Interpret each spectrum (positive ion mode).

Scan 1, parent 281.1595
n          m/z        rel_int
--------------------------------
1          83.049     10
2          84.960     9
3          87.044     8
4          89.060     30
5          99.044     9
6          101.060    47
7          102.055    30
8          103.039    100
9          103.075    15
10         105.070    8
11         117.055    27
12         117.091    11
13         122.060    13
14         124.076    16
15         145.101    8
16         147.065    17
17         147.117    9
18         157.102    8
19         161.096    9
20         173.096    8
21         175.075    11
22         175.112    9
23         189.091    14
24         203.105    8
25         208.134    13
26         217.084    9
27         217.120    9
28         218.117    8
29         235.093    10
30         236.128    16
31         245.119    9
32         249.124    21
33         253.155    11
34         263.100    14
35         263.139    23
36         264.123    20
By mass alone: 103.039 C4H7O3+, 102.055 C4H8NO2+, 101.060 C5H9O2+. Retention time: 230 s.

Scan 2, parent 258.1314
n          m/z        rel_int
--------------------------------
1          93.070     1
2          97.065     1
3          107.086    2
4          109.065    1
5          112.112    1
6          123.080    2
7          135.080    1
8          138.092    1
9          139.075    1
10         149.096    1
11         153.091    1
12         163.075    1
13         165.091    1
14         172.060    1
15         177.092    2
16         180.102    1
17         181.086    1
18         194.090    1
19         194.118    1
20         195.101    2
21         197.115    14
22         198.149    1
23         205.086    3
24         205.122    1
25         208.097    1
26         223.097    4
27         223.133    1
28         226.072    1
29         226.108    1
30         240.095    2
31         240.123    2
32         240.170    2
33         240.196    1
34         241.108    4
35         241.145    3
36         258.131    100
By mass alone: 112.112 C7H14N+, 107.086 C8H11+, 93.070 C7H9+. Retention time: 234 s.

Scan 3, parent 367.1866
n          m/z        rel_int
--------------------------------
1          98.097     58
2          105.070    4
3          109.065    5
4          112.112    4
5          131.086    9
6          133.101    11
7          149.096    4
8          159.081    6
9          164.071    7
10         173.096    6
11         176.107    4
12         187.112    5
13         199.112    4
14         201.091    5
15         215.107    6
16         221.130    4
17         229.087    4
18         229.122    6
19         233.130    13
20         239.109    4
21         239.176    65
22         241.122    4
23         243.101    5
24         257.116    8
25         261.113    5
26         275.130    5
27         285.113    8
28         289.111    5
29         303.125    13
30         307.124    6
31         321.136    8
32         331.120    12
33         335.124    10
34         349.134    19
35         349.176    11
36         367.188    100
Precursor loses H2O to 349.176. Tentative composition C18H27N2O6+. The call may need more than this one scan. Confidence 0.63. Retention time: 234 s.

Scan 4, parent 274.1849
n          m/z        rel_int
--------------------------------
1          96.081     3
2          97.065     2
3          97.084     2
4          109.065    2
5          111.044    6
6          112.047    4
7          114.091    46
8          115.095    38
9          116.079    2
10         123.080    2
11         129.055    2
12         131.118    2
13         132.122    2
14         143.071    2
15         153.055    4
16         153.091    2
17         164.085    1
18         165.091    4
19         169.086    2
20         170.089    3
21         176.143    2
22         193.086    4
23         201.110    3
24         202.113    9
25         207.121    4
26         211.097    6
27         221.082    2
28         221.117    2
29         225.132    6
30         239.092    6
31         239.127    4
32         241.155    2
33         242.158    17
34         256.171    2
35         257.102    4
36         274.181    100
Precursor loses CH4O to 242.158. By mass alone: 131.118 C6H15N2O+, 114.091 C6H12NO+, 96.081 C6H10N+. Retention time: 236 s.

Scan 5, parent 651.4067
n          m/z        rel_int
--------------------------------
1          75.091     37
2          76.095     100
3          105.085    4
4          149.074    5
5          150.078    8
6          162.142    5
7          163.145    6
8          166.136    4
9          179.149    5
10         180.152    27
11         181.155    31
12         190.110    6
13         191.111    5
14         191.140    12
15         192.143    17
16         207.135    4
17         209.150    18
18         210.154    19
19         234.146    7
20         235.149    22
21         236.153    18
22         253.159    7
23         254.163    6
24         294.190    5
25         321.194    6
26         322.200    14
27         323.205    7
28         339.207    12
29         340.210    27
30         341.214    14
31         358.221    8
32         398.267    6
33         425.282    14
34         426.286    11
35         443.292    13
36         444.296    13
By mass alone: 163.145 C7H19N2O2+, 150.078 C6H8N5+. Retention time: 240 s.

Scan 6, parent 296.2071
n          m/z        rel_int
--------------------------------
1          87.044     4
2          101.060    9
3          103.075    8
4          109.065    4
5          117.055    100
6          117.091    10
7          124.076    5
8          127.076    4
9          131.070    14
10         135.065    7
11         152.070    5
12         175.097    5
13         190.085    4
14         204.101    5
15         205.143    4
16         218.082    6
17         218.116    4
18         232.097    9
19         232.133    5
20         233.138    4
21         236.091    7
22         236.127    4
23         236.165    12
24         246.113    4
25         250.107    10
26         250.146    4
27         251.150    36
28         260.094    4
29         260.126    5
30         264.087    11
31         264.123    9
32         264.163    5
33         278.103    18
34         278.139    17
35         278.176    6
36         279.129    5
Precursor loses C2H7N to 251.150. Assigned ions: 251.150 C11H23O6+, 131.070 C6H11O3+, 117.091 C6H13O2+, 117.055 C5H9O3+. Tentative composition C13H30NO6+. Confidence 0.56. Retention time: 241 s.

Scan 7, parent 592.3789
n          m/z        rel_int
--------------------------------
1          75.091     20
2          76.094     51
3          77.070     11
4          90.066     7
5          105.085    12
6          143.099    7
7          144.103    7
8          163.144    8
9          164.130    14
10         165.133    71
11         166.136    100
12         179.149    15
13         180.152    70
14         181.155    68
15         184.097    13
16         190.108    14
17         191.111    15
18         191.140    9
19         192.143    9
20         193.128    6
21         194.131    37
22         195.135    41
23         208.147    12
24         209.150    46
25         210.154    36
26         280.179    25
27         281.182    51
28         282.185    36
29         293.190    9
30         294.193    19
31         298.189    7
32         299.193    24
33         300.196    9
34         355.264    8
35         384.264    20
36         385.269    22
By mass alone: 163.144 C7H19N2O2+. Retention time: 242 s.

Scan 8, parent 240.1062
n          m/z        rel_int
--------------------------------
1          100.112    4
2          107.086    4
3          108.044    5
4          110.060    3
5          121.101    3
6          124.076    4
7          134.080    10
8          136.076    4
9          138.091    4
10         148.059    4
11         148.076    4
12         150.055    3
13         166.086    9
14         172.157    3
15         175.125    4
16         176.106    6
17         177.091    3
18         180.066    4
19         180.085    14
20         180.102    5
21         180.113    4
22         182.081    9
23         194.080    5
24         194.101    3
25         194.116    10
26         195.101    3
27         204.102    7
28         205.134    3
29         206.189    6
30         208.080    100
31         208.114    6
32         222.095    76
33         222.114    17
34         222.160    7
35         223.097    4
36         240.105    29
Precursor loses H2O to 222.095, CH4O to 208.080, C2H4O2 to 180.085. Tentative composition C11H15N2O4+. The selected precursor is its M+1 isotope peak. Retention time: 251 s.

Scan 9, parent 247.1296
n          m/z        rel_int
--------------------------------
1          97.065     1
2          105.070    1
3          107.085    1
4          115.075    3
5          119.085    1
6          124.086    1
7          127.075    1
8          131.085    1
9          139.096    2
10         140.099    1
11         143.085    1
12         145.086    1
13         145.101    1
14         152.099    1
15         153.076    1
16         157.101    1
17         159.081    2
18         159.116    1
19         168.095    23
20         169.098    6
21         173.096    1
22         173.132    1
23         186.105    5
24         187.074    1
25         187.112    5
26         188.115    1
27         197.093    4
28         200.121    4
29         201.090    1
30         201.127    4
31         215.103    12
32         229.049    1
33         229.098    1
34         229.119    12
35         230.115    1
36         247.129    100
Precursor loses H2O to 229.119, CH4O to 215.103. By mass alone: 173.096 C12H13O+, 145.086 C7H13O3+, 115.075 C6H11O2+. Retention time: 256 s.

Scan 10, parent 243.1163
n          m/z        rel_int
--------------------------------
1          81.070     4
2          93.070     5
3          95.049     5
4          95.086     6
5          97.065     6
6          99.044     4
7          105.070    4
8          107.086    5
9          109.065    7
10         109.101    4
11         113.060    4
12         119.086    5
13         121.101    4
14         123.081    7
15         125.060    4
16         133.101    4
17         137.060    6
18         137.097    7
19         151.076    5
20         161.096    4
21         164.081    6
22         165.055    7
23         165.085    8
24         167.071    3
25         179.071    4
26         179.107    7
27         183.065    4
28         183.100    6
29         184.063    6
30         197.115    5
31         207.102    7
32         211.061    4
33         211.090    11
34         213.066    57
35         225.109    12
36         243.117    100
Precursor loses CH4O to 211.090. Tentative composition C11H19N2O2S+. This scan alone may not settle the call. Retention time: 257 s.

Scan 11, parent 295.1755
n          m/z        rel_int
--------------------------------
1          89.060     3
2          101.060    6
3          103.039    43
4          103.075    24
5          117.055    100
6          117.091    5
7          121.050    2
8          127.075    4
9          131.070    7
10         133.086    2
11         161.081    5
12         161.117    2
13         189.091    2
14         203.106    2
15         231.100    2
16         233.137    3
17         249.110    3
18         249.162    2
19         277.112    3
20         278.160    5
Assigned ions: 131.070 C6H11O3+, 117.091 C6H13O2+, 117.055 C5H9O3+, 103.075 C5H11O2+, 103.039 C4H7O3+, 101.060 C5H9O2+. C13H27O7+; most likely C13H26O7 as [M+H]+. No structure assigned. Confidence 0.83. Retention time: 263 s.

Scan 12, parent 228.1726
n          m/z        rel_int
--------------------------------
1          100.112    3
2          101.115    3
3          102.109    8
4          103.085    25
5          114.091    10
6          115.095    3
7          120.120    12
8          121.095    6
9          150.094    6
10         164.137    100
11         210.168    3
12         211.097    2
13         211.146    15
Precursor loses NH3 to 211.146. By mass alone: 114.091 C6H12NO+. Retention time: 264 s.

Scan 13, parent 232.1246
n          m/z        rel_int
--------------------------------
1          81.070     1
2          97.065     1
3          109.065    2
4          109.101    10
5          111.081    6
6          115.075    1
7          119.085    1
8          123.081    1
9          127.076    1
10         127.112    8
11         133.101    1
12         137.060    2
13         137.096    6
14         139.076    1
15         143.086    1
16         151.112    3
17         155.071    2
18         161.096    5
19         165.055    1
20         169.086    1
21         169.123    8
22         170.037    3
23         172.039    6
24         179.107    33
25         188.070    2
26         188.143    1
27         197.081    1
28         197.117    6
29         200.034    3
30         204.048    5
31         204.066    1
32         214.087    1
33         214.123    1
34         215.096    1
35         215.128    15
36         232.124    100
By mass alone: 169.123 C10H17O2+. Retention time: 265 s.

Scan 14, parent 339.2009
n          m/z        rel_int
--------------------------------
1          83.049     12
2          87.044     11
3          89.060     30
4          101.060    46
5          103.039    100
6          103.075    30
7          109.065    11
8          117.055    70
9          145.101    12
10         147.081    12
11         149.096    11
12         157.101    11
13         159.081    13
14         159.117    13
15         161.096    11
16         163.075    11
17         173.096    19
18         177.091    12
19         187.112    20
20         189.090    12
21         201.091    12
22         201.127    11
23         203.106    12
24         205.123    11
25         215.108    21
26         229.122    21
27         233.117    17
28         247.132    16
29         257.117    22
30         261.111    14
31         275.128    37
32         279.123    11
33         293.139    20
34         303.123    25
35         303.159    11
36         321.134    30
Tentative composition C15H31O8+. Another ion of the same compound would help confirm this. Confidence 0.58. Retention time: 281 s.

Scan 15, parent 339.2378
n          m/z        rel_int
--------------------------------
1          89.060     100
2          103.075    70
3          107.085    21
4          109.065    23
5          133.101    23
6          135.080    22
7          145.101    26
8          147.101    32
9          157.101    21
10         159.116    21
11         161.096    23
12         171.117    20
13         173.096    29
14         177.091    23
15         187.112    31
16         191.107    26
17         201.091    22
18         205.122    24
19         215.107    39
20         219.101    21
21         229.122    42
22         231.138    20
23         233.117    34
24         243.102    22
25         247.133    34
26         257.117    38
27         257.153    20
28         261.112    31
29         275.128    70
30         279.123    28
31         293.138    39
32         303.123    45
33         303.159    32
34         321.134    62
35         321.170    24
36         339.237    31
Ion formula C16H35O7+; adduct and structure open. This scan alone may not settle the call. Retention time: 313 s.

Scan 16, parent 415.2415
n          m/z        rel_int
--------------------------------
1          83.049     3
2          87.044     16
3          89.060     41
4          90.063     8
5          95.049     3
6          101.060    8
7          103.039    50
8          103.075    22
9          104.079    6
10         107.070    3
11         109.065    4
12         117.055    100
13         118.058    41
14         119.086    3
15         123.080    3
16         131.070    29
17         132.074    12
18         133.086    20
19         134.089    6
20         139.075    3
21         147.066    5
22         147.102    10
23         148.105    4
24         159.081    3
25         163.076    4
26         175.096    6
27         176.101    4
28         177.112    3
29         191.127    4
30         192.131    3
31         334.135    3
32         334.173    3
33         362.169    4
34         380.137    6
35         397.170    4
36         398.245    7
By mass alone: 117.055 C5H9O3+, 103.039 C4H7O3+, 89.060 C4H9O2+. Retention time: 319 s.

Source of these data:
Source given for the study: environmental samples
MS platform: Q Exactive
This injection: extract: PPL solid-phase extraction, methanol eluate; material: seawater dissolved organic matter extract; setting: dark incubation experiment
Study: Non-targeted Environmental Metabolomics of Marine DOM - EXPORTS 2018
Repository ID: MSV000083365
